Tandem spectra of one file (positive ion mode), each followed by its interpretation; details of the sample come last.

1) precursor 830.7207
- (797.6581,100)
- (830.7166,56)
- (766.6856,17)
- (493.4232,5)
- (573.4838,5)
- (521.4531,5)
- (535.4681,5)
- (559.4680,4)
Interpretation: Composition C52H96NO6+; not identified further. This scan alone may not settle the call. Much of the strong signal is not assigned to this ion. tR 9.9 min.

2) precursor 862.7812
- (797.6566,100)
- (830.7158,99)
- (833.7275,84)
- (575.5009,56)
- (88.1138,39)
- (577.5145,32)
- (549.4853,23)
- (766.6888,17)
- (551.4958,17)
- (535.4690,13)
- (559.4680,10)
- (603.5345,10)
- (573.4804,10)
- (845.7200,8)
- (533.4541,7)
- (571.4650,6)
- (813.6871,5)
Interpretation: Ion formula probably C54H104NO6+. This scan alone may not settle the call. tR 9.9 min.

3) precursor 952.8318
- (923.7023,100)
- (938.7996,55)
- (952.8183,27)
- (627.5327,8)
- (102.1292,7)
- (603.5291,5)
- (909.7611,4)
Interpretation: Ion formula probably C61H110NO6+. Much of the strong signal is not assigned to this ion. tR 9.9 min.

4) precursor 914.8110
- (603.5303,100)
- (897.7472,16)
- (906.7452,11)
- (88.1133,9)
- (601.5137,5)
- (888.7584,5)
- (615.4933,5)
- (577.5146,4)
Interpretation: Ion C58H108NO6+, likely [M+NH4]+ of C58H104O6; structure open. This scan alone may not settle the call. (p = 0.84). tR 10.0 min.
Fragment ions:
- 603.5303 = C39H71O4+

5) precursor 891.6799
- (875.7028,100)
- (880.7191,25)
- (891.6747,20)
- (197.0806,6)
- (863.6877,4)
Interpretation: Ion formula probably C55H96KO6+. Another ion of the same compound would help confirm this. Much of the strong signal is not assigned to this ion. tR 10.1 min.

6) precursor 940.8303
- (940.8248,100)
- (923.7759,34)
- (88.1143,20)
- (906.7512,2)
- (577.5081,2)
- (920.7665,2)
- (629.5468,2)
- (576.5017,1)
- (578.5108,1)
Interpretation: Composition C60H110NO6+; not identified further. This scan alone may not settle the call. tR 10.1 min.

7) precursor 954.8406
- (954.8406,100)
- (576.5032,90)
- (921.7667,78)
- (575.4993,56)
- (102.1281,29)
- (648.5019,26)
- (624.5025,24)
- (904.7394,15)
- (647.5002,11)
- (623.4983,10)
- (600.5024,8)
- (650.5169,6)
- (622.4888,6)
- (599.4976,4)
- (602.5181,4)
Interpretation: Ion formula probably C61H112NO6+. This scan alone may not settle the call. tR 10.1 min.

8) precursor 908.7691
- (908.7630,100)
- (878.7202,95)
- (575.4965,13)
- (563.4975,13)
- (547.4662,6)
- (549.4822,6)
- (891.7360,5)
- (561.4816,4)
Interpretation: Ion formula probably C58H102NO6+. (p = 0.88). tR 10.2 min.
Fragment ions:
- 878.7202 = C56H96NO6+ loss of C2H6
- 908.7630 = C58H102NO6+ (precursor)

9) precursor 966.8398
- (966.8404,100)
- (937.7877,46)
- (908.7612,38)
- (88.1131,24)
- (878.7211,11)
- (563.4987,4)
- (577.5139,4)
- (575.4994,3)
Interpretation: Ion formula probably C62H112NO6+. This scan alone may not settle the call. tR 10.2 min.

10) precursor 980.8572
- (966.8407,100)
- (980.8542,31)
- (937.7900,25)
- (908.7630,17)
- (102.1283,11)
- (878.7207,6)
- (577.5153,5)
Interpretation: Ion formula probably C63H114NO6+. This scan alone may not settle the call. tR 10.2 min.

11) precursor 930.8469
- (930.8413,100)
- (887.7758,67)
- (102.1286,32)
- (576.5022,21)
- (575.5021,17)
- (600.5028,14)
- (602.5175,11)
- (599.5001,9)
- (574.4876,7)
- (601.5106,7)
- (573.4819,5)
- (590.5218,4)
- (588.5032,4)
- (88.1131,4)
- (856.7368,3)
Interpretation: Ion formula probably C59H112NO6+. tR 10.3 min.

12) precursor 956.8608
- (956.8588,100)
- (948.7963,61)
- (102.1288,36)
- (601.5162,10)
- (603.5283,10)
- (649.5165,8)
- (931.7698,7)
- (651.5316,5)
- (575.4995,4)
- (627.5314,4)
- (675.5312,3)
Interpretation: Ion formula probably C61H114NO6+. This scan alone may not settle the call. tR 10.3 min.

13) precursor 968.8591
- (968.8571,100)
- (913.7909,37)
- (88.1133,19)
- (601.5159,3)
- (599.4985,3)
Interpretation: Ion formula probably C62H114NO6+. tR 10.3 min.

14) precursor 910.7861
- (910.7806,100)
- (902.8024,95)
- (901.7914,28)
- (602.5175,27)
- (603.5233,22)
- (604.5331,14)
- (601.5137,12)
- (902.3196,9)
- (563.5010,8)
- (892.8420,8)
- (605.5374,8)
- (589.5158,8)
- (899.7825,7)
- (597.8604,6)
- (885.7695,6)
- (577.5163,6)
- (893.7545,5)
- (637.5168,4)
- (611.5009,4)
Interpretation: Ion formula probably C58H104NO6+. tR 10.4 min.

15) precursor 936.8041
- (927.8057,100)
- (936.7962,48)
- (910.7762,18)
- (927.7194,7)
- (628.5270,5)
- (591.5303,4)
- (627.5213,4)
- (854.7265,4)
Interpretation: Ion formula probably C60H106NO6+. This scan alone may not settle the call. Much of the strong signal is not assigned to this ion. tR 10.4 min.

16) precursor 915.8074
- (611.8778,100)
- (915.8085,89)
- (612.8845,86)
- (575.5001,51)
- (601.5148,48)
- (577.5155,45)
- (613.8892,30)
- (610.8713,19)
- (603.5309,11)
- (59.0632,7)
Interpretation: Ion formula probably C57H107N2O6+. Another ion of the same compound would help confirm this. tR 10.4 min.

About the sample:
Sample origin: Homo sapiens
Run details: material: plasma
Project: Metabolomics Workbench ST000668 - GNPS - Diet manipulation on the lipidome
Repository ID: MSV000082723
